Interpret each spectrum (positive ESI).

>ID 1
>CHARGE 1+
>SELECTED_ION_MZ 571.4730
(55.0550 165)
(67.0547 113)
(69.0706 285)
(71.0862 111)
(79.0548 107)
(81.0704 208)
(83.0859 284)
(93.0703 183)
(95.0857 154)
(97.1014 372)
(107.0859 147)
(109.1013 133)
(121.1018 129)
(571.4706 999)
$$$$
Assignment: Best ion formula, uncertain: C37H63O4+. RT 371 s.
Peak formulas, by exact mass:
55.0550 C4H7+
67.0547 C5H7+
69.0706 C5H9+
71.0862 C5H11+
79.0548 C6H7+
81.0704 C6H9+
83.0859 C6H11+
93.0703 C7H9+
95.0857 C7H11+
97.1014 C7H13+
107.0859 C8H11+
109.1013 C8H13+
121.1018 C9H13+
571.4706 C37H63O4+ precursor

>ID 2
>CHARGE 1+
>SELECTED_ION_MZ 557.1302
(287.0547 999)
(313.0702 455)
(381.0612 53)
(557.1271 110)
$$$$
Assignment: Candidate ion formulas, none certain: C27H25O13+ (83% of fragment height); C28H21N4O9+ (83% of fragment height). If C27H25O13+: main product ions: 381.0612 C20H13O8+, 313.0702 C17H13O6+, 287.0547 C15H11O6+. RT 345 s.

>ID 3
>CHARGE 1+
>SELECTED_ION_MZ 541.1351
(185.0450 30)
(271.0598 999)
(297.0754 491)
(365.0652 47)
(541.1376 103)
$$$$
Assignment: Best ion formula, uncertain: C27H25O12+. RT 369 s.
Peak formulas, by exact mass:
271.0598 C15H11O5+
297.0754 C17H13O5+
365.0652 C20H13O7+
541.1376 C27H25O12+ precursor

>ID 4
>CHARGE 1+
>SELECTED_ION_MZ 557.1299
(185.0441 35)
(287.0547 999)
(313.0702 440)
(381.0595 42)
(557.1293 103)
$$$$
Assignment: Candidate ion formulas, none certain: C27H25O13+ (100% of fragment height). If C27H25O13+: fragment formulas: 381.0595 C20H13O8+, 313.0702 C17H13O6+, 287.0547 C15H11O6+. RT 347 s.

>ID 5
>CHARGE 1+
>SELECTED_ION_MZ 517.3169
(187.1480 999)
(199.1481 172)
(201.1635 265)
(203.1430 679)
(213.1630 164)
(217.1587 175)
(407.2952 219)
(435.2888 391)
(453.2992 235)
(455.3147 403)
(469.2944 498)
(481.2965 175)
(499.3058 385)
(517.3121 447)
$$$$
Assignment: Likely formula C30H44O7 ([M+H]+, ion C30H45O7+). RT 331 s.
Peak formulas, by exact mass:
187.1480 C14H19+
199.1481 C15H19+
201.1635 C15H21+
203.1430 C14H19O+
213.1630 C16H21+
217.1587 C15H21O+
407.2952 C28H39O2+
435.2888 C29H39O3+ loss of CH6O4
453.2992 C29H41O4+ loss of CH2O2 + H2O
455.3147 C29H43O4+ loss of CH2O3
469.2944 C29H41O5+ loss of CH4O2
481.2965 C30H41O5+ loss of 2 H2O
499.3058 C30H43O6+ loss of H2O
517.3121 C30H45O7+ precursor

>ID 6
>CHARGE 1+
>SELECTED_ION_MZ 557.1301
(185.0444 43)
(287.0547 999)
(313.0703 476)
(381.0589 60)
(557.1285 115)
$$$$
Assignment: Candidate ion formulas, none certain: C27H25O13+ (84% of fragment height). If C27H25O13+: fragment formulas: 381.0589 C20H13O8+, 313.0703 C17H13O6+, 287.0547 C15H11O6+, 185.0444 C8H9O5+. RT 349 s.

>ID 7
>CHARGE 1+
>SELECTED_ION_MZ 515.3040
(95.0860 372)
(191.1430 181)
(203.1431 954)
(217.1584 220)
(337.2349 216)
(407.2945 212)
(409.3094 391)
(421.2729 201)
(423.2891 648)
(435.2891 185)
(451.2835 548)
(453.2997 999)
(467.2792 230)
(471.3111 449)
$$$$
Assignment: Low-mass fragments fit 95.0860 C7H11+. RT 336 s.

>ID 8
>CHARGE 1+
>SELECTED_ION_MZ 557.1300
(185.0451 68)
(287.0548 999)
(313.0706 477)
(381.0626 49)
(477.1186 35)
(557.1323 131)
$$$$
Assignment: Best ion formula, uncertain: C25H26NaO13+. A better scan would help confirm this. RT 352 s.
Peak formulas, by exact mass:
185.0451 C8H9O5+
287.0548 C15H11O6+
313.0706 C17H13O6+
381.0626 C11H18NaO13+
557.1323 C25H26NaO13+ precursor

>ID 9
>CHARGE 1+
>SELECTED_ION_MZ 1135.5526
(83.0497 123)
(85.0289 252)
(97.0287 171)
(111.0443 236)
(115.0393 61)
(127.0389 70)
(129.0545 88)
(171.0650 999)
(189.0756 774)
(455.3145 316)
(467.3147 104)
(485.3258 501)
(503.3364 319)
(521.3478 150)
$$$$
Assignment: [M+H]+ of C54H86O25; a weak lead is CC(=O)OC1C(O)C(OC2C(OC(=O)C34CCC(C)(C)CC3C3=CCC5C6(C)CC(O)C(OC7OC(CO)C(O)C(O)C7O)C(CO)(CO)C6CCC5(C)C3(C)CC4O)OCC(O)C2O)OC(C)C1OC1OCC(O)C(O)C1O or something close to it. Likely class: Prenol lipids. RT 326 s.
Peak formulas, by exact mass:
83.0497 C5H7O+
85.0289 C4H5O2+
97.0287 C5H5O2+
111.0443 C6H7O2+
115.0393 C5H7O3+
127.0389 C6H7O3+
129.0545 C6H9O3+
171.0650 C8H11O4+
189.0756 C8H13O5+
455.3145 C29H43O4+
467.3147 C30H43O4+
485.3258 C30H45O5+
503.3364 C30H47O6+

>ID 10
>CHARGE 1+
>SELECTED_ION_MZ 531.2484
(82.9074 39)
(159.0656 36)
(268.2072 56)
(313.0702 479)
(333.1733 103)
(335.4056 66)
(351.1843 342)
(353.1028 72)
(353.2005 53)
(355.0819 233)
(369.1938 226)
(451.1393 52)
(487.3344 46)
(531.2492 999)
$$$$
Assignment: Losses from the precursor: C6H10O5 to 369.1938, C6H12O6 to 351.1843. RT 338 s.

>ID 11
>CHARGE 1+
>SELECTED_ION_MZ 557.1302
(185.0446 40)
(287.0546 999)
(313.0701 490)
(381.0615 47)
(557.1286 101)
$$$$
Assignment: Candidate ion formulas, none certain: C27H25O13+ (94% of fragment height). If C27H25O13+: assigned ions: 381.0615 C20H13O8+, 313.0701 C17H13O6+, 287.0546 C15H11O6+. RT 348 s.

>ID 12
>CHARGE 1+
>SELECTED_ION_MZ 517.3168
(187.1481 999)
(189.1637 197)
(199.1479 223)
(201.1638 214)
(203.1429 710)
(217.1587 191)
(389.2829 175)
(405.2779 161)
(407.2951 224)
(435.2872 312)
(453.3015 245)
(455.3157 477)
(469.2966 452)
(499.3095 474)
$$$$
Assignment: Likely formula C30H44O7 ([M+H]+, ion C30H45O7+). RT 332 s.
Peak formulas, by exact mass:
187.1481 C14H19+
189.1637 C14H21+
199.1479 C15H19+
201.1638 C15H21+
203.1429 C14H19O+
217.1587 C15H21O+
389.2829 C28H37O+
405.2779 C28H37O2+
407.2951 C28H39O2+
435.2872 C29H39O3+ loss of CH6O4
453.3015 C29H41O4+ loss of CH2O2 + H2O
455.3157 C29H43O4+ loss of CH2O3
469.2966 C29H41O5+ loss of CH4O2

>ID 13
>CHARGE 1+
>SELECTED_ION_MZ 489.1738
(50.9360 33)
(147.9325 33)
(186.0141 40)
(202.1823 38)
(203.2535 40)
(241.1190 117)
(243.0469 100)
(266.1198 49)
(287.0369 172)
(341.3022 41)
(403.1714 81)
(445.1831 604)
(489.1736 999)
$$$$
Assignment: Likely formula C23H30O10 ([M+Na]+, ion C23H30NaO10+). RT 346 s.
Peak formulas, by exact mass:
241.1190 C14H18NaO2+
243.0469 C8H12NaO7+
287.0369 C9H12NaO9+
403.1714 C20H28NaO7+ loss of C3H2O3
445.1831 C22H30NaO8+ loss of CO2
489.1736 C23H30NaO10+ precursor

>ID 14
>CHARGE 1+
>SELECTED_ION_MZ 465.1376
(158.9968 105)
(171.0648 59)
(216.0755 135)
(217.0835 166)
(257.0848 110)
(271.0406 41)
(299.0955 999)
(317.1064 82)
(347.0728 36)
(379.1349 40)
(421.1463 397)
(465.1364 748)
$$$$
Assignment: Ion formula C20H26NaO11+; adduct and structure open. A better scan would help confirm this. RT 331 s.

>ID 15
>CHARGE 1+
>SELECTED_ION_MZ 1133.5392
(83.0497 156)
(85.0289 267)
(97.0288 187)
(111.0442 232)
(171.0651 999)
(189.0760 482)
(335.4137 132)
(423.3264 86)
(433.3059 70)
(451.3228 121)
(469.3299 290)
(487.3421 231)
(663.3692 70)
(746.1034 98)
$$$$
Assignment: [M+H]+ of C54H84O25; a weak lead is Ageratoside A4, CC(=O)OC1C(C)OC(OC2C(OC(=O)C34CCC(C)(C)CC3C3=CCC5C6(C)CC(O)C(OC7OC(CO)C(O)C(O)C7O)C(C)(C(=O)O)C6CCC5(C)C3(C)CC4O)OCC(O)C2O)C(O)C1OC1OCC(O)C(O)C1O or something close to it. Likely class: Prenol lipids. RT 338 s.
Peak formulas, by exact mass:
83.0497 C5H7O+
85.0289 C4H5O2+
97.0288 C5H5O2+
111.0442 C6H7O2+
171.0651 C8H11O4+
189.0760 C8H13O5+
423.3264 C29H43O2+
451.3228 C30H43O3+
469.3299 C30H45O4+
487.3421 C30H47O5+
Candidates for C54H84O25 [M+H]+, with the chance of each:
Ageratoside A4, CC(=O)OC1C(C)OC(OC2C(OC(=O)C34CCC(C)(C)CC3C3=CCC5C6(C)CC(O)C(OC7OC(CO)C(O)C(O)C7O)C(C)(C(=O)O)C6CCC5(C)C3(C)CC4O)OCC(O)C2O)C(O)C1OC1OCC(O)C(O)C1O 0.07
Ageratoside A5, CC(=O)OC1C(C)OC(OC2C(OC(=O)C34CCC(C)(C)CC3C3=CCC5C6(C)CC(O)C(OC7OC(CO)C(O)C(O)C7O)C(C)(C(=O)O)C6CCC5(C)C3(C)CC4O)OCC(O)C2O)C(O)C1OC1OCC(O)(CO)C1O 0.04
none of these 0.89

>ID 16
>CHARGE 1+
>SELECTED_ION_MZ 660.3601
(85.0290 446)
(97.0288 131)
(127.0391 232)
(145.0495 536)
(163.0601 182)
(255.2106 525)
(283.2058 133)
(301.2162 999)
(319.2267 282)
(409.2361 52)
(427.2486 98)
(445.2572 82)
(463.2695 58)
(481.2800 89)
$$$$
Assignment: [M+NH4]+ of C32H50O13; a weak lead is Steviolbioside, C=C1CC23CCC4C(C)(C(=O)O)CCCC4(C)C2CCC1(OC1OC(CO)C(O)C(O)C1OC1OC(CO)C(O)C(O)C1O)C3 or something close to it. RT 341 s.
Peak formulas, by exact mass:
85.0290 C4H5O2+
97.0288 C5H5O2+
127.0391 C6H7O3+
145.0495 C6H9O4+
163.0601 C6H11O5+
255.2106 C19H27+
283.2058 C20H27O+
301.2162 C20H29O2+
319.2267 C20H31O3+
463.2695 C26H39O7+
481.2800 C26H41O8+
Candidates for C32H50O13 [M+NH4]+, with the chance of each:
Steviolbioside, C=C1CC23CCC4C(C)(C(=O)O)CCCC4(C)C2CCC1(OC1OC(CO)C(O)C(O)C1OC1OC(CO)C(O)C(O)C1O)C3 0.24
none of these 0.76

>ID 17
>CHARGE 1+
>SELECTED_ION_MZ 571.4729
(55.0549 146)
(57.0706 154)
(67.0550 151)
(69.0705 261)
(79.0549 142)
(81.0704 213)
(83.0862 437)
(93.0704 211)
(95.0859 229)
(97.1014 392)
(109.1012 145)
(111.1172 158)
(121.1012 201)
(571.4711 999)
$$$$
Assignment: Best ion formula, uncertain: C37H63O4+. RT 371 s.
Peak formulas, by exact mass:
55.0549 C4H7+
57.0706 C4H9+
67.0550 C5H7+
69.0705 C5H9+
79.0549 C6H7+
81.0704 C6H9+
83.0862 C6H11+
93.0704 C7H9+
95.0859 C7H11+
97.1014 C7H13+
109.1012 C8H13+
111.1172 C8H15+
121.1012 C9H13+
571.4711 C37H63O4+ precursor

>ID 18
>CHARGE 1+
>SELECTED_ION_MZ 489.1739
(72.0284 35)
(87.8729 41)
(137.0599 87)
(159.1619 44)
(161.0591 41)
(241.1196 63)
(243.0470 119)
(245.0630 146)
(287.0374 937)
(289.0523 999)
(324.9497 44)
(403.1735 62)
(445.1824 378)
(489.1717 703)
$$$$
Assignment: Likely formula C23H30O10 ([M+Na]+, ion C23H30NaO10+). RT 351 s.
Peak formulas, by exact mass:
137.0599 C8H9O2+
161.0591 C10H9O2+
241.1196 C14H18NaO2+
243.0470 C8H12NaO7+
245.0630 C8H14NaO7+
287.0374 C9H12NaO9+
289.0523 C9H14NaO9+
403.1735 C20H28NaO7+ loss of C3H2O3
445.1824 C22H30NaO8+ loss of CO2
489.1717 C23H30NaO10+ precursor

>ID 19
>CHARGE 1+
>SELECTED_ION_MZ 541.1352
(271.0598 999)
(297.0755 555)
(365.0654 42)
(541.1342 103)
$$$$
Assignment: Best ion formula, uncertain: C27H25O12+. RT 370 s.
Peak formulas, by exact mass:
271.0598 C15H11O5+
297.0755 C17H13O5+
365.0654 C20H13O7+
541.1342 C27H25O12+ precursor

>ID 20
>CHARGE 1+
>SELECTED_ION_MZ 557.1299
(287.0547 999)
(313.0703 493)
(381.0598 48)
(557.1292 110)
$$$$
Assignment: Candidate ion formulas, none certain: C27H25O13+ (96% of fragment height). If C27H25O13+: peaks explained: 381.0598 C20H13O8+, 313.0703 C17H13O6+, 287.0547 C15H11O6+. RT 346 s.

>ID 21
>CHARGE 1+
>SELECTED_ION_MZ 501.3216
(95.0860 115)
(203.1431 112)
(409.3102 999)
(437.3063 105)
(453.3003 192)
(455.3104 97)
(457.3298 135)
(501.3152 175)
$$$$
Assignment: Likely formula C30H44O6 ([M+H]+, ion C30H45O6+). RT 334 s.
Peak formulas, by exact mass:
95.0860 C7H11+
203.1431 C14H19O+
409.3102 C28H41O2+ loss of C2H4O4
437.3063 C29H41O3+ loss of CH2O2 + H2O
453.3003 C29H41O4+ loss of CH4O2
457.3298 C29H45O4+ loss of CO2
501.3152 C30H45O6+ precursor

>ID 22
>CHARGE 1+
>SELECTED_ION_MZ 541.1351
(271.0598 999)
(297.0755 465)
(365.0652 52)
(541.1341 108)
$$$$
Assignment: Best ion formula, uncertain: C27H25O12+. RT 369 s.
Peak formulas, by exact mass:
271.0598 C15H11O5+
297.0755 C17H13O5+
365.0652 C20H13O7+
541.1341 C27H25O12+ precursor

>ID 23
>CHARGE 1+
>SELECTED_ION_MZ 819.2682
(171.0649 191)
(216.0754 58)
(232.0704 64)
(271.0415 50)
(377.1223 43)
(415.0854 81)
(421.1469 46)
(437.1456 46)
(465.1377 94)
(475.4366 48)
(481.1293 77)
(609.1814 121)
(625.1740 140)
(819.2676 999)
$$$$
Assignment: Unassigned. RT 327 s.

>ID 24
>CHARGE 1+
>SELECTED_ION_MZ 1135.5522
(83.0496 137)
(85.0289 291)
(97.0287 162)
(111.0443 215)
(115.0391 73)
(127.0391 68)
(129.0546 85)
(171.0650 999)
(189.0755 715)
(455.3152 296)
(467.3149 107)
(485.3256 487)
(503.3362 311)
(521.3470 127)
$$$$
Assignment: [M+H]+ of C54H86O25; a weak lead is CC(=O)OC1C(O)C(OC2C(OC(=O)C34CCC(C)(C)CC3C3=CCC5C6(C)CC(O)C(OC7OC(CO)C(O)C(O)C7O)C(CO)(CO)C6CCC5(C)C3(C)CC4O)OCC(O)C2O)OC(C)C1OC1OCC(O)C(O)C1O or something close to it. Likely class: Prenol lipids. RT 324 s.
Peak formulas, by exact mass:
83.0496 C5H7O+
85.0289 C4H5O2+
97.0287 C5H5O2+
111.0443 C6H7O2+
115.0391 C5H7O3+
127.0391 C6H7O3+
129.0546 C6H9O3+
171.0650 C8H11O4+
189.0755 C8H13O5+
455.3152 C29H43O4+
467.3149 C30H43O4+
485.3256 C30H45O5+
503.3362 C30H47O6+

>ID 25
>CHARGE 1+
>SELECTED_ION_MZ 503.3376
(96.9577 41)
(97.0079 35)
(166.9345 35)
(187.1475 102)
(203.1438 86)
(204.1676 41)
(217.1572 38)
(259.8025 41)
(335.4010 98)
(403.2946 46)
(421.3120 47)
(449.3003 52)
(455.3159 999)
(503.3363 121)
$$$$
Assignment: Ion formula C30H47O6+; adduct and structure open. A better scan would help confirm this. RT 336 s.
Peak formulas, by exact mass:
187.1475 C14H19+
203.1438 C14H19O+
421.3120 C29H41O2+ loss of CH6O4
455.3159 C29H43O4+ loss of CH4O2
503.3363 C30H47O6+ precursor

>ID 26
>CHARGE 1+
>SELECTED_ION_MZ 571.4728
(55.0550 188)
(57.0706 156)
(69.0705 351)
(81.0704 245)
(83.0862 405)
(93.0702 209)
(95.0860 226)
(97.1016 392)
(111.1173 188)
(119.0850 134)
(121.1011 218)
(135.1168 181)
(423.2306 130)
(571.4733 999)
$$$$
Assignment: Best ion formula, uncertain: C37H63O4+. RT 368 s.
Peak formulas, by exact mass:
55.0550 C4H7+
57.0706 C4H9+
69.0705 C5H9+
81.0704 C6H9+
83.0862 C6H11+
93.0702 C7H9+
95.0860 C7H11+
97.1016 C7H13+
111.1173 C8H15+
119.0850 C9H11+
121.1011 C9H13+
135.1168 C10H15+
571.4733 C37H63O4+ precursor

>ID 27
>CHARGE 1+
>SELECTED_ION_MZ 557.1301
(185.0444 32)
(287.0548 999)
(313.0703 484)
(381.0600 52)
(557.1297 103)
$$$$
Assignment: Candidate ion formulas, none certain: C27H25O13+ (85% of fragment height); C19H31N2O13P2+ (92% of fragment height). If C27H25O13+: fragment formulas: 381.0600 C20H13O8+, 313.0703 C17H13O6+, 287.0548 C15H11O6+. RT 349 s.

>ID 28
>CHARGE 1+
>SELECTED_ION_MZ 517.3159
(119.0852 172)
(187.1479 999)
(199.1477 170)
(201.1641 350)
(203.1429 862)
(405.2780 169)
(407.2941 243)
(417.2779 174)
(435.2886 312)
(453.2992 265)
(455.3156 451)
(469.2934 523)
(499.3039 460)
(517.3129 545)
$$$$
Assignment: Likely formula C30H44O7 ([M+H]+, ion C30H45O7+). RT 330 s.
Peak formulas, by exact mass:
119.0852 C9H11+
187.1479 C14H19+
199.1477 C15H19+
201.1641 C15H21+
203.1429 C14H19O+
405.2780 C28H37O2+
407.2941 C28H39O2+
417.2779 C29H37O2+
435.2886 C29H39O3+ loss of CH6O4
453.2992 C29H41O4+ loss of CH2O2 + H2O
455.3156 C29H43O4+ loss of CH2O3
469.2934 C29H41O5+ loss of CH4O2
499.3039 C30H43O6+ loss of H2O
517.3129 C30H45O7+ precursor

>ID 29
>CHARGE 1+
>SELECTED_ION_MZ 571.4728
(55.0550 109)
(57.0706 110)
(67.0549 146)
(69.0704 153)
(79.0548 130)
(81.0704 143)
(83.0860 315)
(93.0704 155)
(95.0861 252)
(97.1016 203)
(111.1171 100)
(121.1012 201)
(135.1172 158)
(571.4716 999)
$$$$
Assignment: Best ion formula, uncertain: C37H63O4+. RT 367 s.
Peak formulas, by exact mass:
55.0550 C4H7+
57.0706 C4H9+
67.0549 C5H7+
69.0704 C5H9+
79.0548 C6H7+
81.0704 C6H9+
83.0860 C6H11+
93.0704 C7H9+
95.0861 C7H11+
97.1016 C7H13+
111.1171 C8H15+
121.1012 C9H13+
135.1172 C10H15+
571.4716 C37H63O4+ precursor

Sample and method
Organism: Platycodon grandiflorus
MS platform: Orbitrap Fusion
Material: flower
Setting: botanical garden, adult live plants
Study: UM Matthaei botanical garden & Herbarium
